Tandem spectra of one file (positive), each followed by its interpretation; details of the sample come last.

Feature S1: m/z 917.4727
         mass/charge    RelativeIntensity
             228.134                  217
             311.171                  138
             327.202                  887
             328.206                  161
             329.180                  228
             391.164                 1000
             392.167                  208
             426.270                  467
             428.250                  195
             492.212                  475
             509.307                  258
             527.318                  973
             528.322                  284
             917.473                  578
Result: C39H69N10O13S+; most likely C39H68N10O13S as [M+H]+. No structure assigned. Likely class: Carboxylic acids and derivatives. RT 184 s.
Ranked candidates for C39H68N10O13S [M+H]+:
  CSCCC(NC(=O)C(CO)NC(=O)C1CCCN1C(=O)C(NC(=O)C(NC(=O)C(CCC(N)=O)NC(=O)C(NC(=O)C(N)C(C)C)C(C)C)C(C)C)C(C)O)C(=O)NCC(=O)O (in silico): 15%
  other: 85%

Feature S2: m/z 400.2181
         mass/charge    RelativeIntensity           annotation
              73.029                  214            C3H5O2+
              84.081                  115
              85.029                  368            C4H5O2+
              86.096                  118
              97.028                  320            C5H5O2+
             115.039                  306            C5H7O3+
             127.039                  348            C6H7O3+
             129.101                  200
             133.049                  287            C5H9O4+
             136.076                  112
             145.049                  703            C6H9O4+
             163.060                  147           C6H11O5+
             223.060                 1000
             226.117                  110
Result: C16H34NO10+; most likely C16H30O10 as [M+NH4]+. No structure assigned. Likely class: Fatty Acyls. This scan alone may not settle the call. RT 166 s.
Ranked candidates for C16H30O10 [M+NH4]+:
  CC(C)CCOC1OC(COC2OCC(O)C(O)C2O)C(O)C(O)C1O: 12%
  CCCCCOC1OC(COC2OCC(O)C(O)C2O)C(O)C(O)C1O (in silico): 6%
  other: 82%

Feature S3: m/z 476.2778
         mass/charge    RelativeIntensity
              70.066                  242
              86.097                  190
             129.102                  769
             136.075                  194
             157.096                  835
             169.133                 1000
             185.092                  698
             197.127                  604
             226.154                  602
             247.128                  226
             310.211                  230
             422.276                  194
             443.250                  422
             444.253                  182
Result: Small ions: 86.097 C5H12N+, 70.066 C4H8N+. Possible markers: 86.097 (leucine or isoleucine immonium), 70.066 (proline immonium). RT 180 s.

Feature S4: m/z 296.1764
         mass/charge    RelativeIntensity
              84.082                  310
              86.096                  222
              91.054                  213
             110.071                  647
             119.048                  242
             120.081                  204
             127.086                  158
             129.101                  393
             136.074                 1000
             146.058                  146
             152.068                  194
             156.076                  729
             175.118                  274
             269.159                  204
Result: Small ions: 91.054 C7H7+, 86.096 C5H12N+, 84.082 C5H10N+. Possible markers: 91.054 (benzyl or tropylium), 86.096 (leucine or isoleucine immonium), 84.082 (lysine or pipecolate immonium). RT 176 s.

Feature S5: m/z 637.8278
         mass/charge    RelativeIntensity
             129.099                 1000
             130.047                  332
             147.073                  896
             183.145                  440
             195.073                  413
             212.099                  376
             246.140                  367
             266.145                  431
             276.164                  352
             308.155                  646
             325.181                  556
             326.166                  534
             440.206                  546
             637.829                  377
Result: Not annotated. RT 201 s.

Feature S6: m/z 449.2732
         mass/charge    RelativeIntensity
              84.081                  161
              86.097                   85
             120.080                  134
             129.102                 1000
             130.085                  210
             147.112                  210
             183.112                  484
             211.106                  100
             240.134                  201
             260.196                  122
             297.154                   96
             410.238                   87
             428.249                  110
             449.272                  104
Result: Small ions: 86.097 C5H12N+, 84.081 C5H10N+. Possible markers: 84.081 (lysine or pipecolate immonium). RT 182 s.

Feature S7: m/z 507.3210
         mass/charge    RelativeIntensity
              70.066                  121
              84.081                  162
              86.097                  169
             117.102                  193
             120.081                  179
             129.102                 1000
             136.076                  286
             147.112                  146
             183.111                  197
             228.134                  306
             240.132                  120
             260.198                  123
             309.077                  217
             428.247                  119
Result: Small ions: 117.102 C5H13N2O+, 86.097 C5H12N+, 84.081 C5H10N+, 70.066 C4H8N+. Possible markers: 86.097 (leucine or isoleucine immonium), 84.081 (lysine or pipecolate immonium). Ranked ion formulas (unconfirmed): C31H43N2O4+, score 0.18. RT 170 s.

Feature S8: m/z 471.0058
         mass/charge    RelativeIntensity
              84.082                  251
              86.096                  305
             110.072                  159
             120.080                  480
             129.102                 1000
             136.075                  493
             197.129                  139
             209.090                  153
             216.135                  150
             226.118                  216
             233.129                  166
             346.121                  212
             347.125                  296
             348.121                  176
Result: Small ions: 86.096 C5H12N+, 84.082 C5H10N+. Possible markers: 86.096 (leucine or isoleucine immonium), 84.082 (lysine or pipecolate immonium). RT 188 s.

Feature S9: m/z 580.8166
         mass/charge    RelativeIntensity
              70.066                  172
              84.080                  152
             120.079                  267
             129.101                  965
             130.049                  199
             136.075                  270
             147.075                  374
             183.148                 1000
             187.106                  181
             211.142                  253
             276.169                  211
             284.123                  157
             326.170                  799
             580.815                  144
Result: Small ions: 147.075 C5H11N2O3+, 84.080 C5H10N+, 70.066 C4H8N+. Possible markers: 84.080 (lysine or pipecolate immonium), 70.066 (proline immonium). RT 196 s.

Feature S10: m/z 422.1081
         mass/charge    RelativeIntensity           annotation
              84.080                  239            C5H10N+
              86.096                  235            C5H12N+
             106.029                  544            C6H4NO+
             120.079                  341
             124.038                  738           C6H6NO2+
             129.102                 1000
             130.050                  191           C5H8NO3+
             137.023                  833            C7H5O3+
             147.075                  162
             147.111                  135
             207.113                  182
             250.071                  144         C12H12NO5+
             268.081                  511         C12H14NO6+
             404.096                  367 C19H18NO9+ (H2O lost)
Result: C19H20NO10+; most likely C19H19NO10 as [M+H]+. No structure assigned. This scan alone may not settle the call. RT 172 s.

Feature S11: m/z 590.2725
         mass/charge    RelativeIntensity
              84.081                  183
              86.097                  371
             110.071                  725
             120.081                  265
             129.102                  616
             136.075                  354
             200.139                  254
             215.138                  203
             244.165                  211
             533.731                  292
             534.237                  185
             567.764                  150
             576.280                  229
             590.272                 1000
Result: Small ions: 86.097 C5H12N+, 84.081 C5H10N+. Possible markers: 86.097 (leucine or isoleucine immonium), 84.081 (lysine or pipecolate immonium). RT 180 s.

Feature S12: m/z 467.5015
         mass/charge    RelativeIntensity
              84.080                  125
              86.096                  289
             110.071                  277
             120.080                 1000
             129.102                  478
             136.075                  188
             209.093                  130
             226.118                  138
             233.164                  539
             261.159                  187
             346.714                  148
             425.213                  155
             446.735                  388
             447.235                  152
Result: Small ions: 86.096 C5H12N+, 84.080 C5H10N+. Possible markers: 86.096 (leucine or isoleucine immonium). RT 185 s.

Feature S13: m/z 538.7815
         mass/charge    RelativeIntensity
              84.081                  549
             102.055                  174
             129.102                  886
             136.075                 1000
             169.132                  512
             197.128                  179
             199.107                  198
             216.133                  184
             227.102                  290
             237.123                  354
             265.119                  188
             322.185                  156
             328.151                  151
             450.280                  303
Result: Small ions: 102.055 C4H8NO2+, 84.081 C5H10N+. Possible markers: 84.081 (lysine or pipecolate immonium). RT 193 s.

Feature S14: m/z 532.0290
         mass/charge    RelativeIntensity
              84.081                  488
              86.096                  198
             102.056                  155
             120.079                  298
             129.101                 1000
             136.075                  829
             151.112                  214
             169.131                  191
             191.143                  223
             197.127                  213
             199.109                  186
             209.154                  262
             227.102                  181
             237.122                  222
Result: Small ions: 102.056 C4H8NO2+, 86.096 C5H12N+, 84.081 C5H10N+. Possible markers: 86.096 (leucine or isoleucine immonium), 84.081 (lysine or pipecolate immonium). RT 196 s.

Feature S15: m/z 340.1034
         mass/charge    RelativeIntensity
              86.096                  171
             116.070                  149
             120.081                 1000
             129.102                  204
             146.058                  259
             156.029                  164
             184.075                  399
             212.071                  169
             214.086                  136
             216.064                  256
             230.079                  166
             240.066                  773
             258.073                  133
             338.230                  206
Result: Ranked ion formulas (unconfirmed): C15H18NO8+, score 0.68. Assuming C15H18NO8+: fragment formulas: 240.066 C14H10NO3+, 230.079 C13H12NO3+, 216.064 C12H10NO3+, 214.086 C13H12NO2+, 212.071 C13H10NO2+, 184.075 C12H10NO+, 156.029 C6H6NO4+. RT 167 s.

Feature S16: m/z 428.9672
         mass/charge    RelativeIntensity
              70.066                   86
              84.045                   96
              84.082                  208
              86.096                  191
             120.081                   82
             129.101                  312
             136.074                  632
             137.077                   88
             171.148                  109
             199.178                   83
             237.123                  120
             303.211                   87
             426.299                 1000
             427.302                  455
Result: Small ions: 86.096 C5H12N+, 84.082 C5H10N+, 84.045 C4H6NO+, 70.066 C4H8N+. Possible markers: 86.096 (leucine or isoleucine immonium), 84.082 (lysine or pipecolate immonium). RT 198 s.

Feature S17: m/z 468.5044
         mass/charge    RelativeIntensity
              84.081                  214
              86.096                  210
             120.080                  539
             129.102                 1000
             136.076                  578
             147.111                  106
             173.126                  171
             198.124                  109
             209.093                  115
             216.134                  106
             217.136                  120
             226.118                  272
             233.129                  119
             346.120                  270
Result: Small ions: 147.111 C6H15N2O2+, 86.096 C5H12N+, 84.081 C5H10N+. Possible markers: 86.096 (leucine or isoleucine immonium), 84.081 (lysine or pipecolate immonium). RT 188 s.

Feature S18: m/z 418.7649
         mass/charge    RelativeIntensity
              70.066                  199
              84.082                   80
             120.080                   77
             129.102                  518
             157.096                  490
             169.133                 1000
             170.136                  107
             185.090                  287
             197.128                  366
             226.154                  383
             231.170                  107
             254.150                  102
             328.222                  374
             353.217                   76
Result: Small ions: 84.082 C5H10N+, 70.066 C4H8N+. Possible markers: 70.066 (proline immonium). RT 189 s.

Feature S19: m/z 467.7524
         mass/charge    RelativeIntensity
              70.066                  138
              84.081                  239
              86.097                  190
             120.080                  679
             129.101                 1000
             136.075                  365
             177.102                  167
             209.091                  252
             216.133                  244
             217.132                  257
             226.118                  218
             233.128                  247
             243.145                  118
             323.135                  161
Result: Small ions: 86.097 C5H12N+, 84.081 C5H10N+, 70.066 C4H8N+. Possible markers: 84.081 (lysine or pipecolate immonium). RT 183 s.

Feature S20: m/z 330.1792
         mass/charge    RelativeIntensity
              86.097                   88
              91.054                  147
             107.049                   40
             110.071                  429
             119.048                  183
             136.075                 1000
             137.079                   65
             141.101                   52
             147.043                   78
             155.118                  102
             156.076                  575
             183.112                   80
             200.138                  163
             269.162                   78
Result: Small ions: 86.097 C5H12N+. Ranked ion formulas (unconfirmed): C18H24N3O3+, score 0.10. RT 175 s.

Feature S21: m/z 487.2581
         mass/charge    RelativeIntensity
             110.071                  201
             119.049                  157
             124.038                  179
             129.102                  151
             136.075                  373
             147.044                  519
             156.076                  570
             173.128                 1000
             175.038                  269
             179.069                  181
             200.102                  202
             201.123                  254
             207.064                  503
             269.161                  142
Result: Unknown. RT 173 s.

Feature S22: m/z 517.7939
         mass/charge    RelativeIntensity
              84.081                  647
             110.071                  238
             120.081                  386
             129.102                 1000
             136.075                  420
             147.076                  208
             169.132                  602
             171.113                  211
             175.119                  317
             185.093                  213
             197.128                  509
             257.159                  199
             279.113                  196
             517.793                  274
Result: Small ions: 84.081 C5H10N+. Possible markers: 84.081 (lysine or pipecolate immonium). RT 181 s.

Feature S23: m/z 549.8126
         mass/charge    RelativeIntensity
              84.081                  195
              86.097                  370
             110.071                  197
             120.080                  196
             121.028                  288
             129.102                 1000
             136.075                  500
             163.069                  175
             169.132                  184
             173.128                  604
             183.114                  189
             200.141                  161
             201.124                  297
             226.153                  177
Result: Small ions: 86.097 C5H12N+, 84.081 C5H10N+. Possible markers: 86.097 (leucine or isoleucine immonium), 84.081 (lysine or pipecolate immonium). RT 175 s.

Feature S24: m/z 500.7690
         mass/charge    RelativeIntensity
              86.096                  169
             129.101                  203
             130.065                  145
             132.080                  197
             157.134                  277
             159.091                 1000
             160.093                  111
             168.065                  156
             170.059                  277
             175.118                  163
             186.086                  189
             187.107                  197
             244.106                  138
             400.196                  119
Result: Small ions: 130.065 C9H8N+, 86.096 C5H12N+. Possible markers: 86.096 (leucine or isoleucine immonium). RT 183 s.

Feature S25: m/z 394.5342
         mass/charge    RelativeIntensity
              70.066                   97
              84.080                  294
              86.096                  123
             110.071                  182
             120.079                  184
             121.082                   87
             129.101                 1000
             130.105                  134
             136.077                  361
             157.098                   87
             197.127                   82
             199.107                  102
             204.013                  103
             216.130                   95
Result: Small ions: 86.096 C5H12N+, 84.080 C5H10N+, 70.066 C4H8N+. Possible markers: 84.080 (lysine or pipecolate immonium). RT 174 s.

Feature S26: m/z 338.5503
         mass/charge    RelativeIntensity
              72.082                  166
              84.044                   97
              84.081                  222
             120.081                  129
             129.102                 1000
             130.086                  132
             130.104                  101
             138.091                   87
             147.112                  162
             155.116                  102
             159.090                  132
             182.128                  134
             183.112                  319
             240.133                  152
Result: Small ions: 84.081 C5H10N+, 72.082 C4H10N+. Possible markers: 84.081 (lysine or pipecolate immonium). RT 170 s.

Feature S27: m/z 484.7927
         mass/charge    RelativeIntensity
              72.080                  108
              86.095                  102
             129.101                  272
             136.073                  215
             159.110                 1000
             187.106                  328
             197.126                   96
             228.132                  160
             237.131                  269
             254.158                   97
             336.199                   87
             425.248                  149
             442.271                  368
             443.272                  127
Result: Small ions: 86.095 C5H12N+, 72.080 C4H10N+. RT 199 s.

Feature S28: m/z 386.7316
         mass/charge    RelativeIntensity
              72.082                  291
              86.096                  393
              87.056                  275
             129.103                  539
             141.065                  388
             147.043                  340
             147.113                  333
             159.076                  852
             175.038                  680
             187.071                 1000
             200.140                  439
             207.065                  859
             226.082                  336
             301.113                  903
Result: Small ions: 87.056 C3H7N2O+, 86.096 C5H12N+, 72.082 C4H10N+. Possible markers: 86.096 (leucine or isoleucine immonium). RT 173 s.

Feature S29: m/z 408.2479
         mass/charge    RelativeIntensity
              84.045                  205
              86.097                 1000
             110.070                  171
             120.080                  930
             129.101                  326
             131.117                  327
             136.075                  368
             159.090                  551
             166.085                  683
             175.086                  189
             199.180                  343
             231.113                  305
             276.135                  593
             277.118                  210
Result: Small ions: 86.097 C5H12N+, 84.045 C4H6NO+. Possible markers: 86.097 (leucine or isoleucine immonium), 84.045 (glutamate or glutamine fragment). Ranked ion formulas (unconfirmed): C21H34N3O5+, score 0.12. RT 188 s.

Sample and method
Sample origin: Solanum tuberosum
Instrument: maXis
Preparation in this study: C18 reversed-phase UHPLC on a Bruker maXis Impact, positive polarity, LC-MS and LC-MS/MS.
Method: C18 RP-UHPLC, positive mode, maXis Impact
Project: Food potato 2018
Accession: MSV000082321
